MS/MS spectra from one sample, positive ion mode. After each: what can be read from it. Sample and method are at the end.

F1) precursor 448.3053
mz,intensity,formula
412.285,999,C26H38NO3+ (2 H2O lost)
337.249,493,C24H33O+
430.294,420,C26H40NO4+ (H2O lost)
413.289,296,
209.131,252,C16H17+
211.148,185,C16H19+
158.080,132,C7H12NO3+
319.242,132,C24H31+
183.113,127,
227.143,127,C16H19O+
338.254,122,
147.115,117,
145.101,114,C11H13+
119.086,113,C9H11+
213.160,110,
195.113,108,
210.140,105,
199.147,101,C15H19+
448.311,101,C26H42NO5+ (precursor)
431.299,99,
414.290,81,
171.115,79,C13H15+
Call: [M+H-H2O]+ of C26H43NO6; best candidate, uncertain: glycocholic acid, CC(CCC(=O)NCC(=O)O)C1CCC2C3C(O)CC4CC(O)CCC4(C)C3CC(O)C12C. Estimated probability 0.61. tR 4.2 min.
Possible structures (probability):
  glycocholic acid, CC(CCC(=O)NCC(=O)O)C1CCC2C3C(O)CC4CC(O)CCC4(C)C3CC(O)C12C as [M+H-H2O]+: 61%
  7-oxo-glycolithocholate, CC(CCC(=O)NCC(=O)O)C1CCC2C3C(=O)CC4CC(O)CCC4(C)C3CCC12C as [M+H]+: 7%
  none of these: 32%

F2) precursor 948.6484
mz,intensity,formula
488.298,999,
412.285,416,
430.295,261,
489.301,188,
466.315,185,
931.626,147,C52H87N2O12+ (NH3 lost)
413.287,120,
504.262,100,
337.253,88,C24H33O+
448.303,87,
932.626,81,C51H86N3O12+ (CH4 lost)
483.344,77,
467.319,71,
948.651,67,C52H90N3O12+ (precursor)
431.298,65,
718.443,49,C35H64N3O12+
505.264,38,
717.942,32,
933.633,28,
449.312,26,
414.288,23,
Call: Likely glycocholic acid, CC(CCC(=O)NCC(=O)O)C1CCC2C3C(O)CC4CC(O)CCC4(C)C3CC(O)C12C or a close isomer (C26H43NO6, [2M+NH4]+). Another ion of the same compound would help confirm this. Estimated probability 0.74. tR 4.2 min.

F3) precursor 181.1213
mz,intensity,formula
181.123,999,C11H17O2+ (precursor)
123.079,184,C8H11O+ (C3H6O lost)
135.116,164,C10H15+ (CH2O2 lost)
163.110,132,C11H15O+ (H2O lost)
145.098,116,
141.956,109,
107.084,94,C8H11+ (C3H6O2 lost)
105.068,79,C8H9+ (C3H8O2 lost)
121.099,69,
121.052,68,
149.109,68,
122.066,67,
156.135,44,
Call: Likely formula C11H16O2 ([M+H]+, ion C11H17O2+). Estimated probability 0.75. tR 4.3 min.
Possible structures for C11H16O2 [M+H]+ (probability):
  Dihydroactinidiolide, CC1(C)CCCC2(C)OC(=O)C=C12: 23%
  5-but-3-enyl-3-[(E)-prop-1-enyl]oxolan-2-one, C=CCCC1CC(C=CC)C(=O)O1: 7%
  7-oxatricyclo[4.3.3.01,6]dodecan-8-one, O=C1CC23CCCCC2(CCC3)O1: 7%
  none of these: 63%

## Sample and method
Species: Cyanobacteria
MS platform: maXis
Preparation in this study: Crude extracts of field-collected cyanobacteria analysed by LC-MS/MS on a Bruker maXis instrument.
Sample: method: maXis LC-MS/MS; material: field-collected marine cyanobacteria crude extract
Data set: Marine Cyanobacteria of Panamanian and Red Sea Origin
